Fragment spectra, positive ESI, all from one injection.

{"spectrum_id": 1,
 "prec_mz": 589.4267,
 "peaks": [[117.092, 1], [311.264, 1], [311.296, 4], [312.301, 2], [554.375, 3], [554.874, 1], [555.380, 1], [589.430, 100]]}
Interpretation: Formula candidates: C39H57O4+ (score 0.19, explains 77%). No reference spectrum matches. RT = 7.8 min

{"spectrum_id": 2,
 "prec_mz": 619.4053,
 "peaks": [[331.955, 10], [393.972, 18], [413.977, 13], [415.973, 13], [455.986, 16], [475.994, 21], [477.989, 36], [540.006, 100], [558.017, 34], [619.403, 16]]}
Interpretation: Best ion formula, uncertain: C30H60NaO11+. Much of the strong signal is not assigned to this ion. RT = 8.1 min

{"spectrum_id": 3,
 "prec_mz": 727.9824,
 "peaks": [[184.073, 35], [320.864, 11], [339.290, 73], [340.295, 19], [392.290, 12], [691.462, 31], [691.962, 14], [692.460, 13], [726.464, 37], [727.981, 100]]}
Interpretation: Neutral losses: 2 H2O to 691.962. No formula scored well. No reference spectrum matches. RT = 9.2 min

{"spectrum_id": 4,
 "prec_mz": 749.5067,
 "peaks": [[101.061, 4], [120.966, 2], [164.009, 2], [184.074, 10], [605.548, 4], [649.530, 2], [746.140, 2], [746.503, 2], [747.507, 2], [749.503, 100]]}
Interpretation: Likely the lipid PC 30:3;O2 (C38H70NO10P, [M+NH4]+). RT = 9.6 min

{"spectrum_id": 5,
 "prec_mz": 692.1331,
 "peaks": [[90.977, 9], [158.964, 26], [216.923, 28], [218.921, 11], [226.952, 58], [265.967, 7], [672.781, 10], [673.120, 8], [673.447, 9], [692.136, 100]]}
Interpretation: Reads as inorganic or metal-containing ion. Confidence 0.80. RT = 10.3 min

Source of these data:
Mass spectrometer: impact
Sample metadata: blank injection
Study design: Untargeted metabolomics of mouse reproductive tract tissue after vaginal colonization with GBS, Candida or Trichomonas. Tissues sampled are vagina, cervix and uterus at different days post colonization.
Method: C18 RP-UHPLC positive maXis Impact
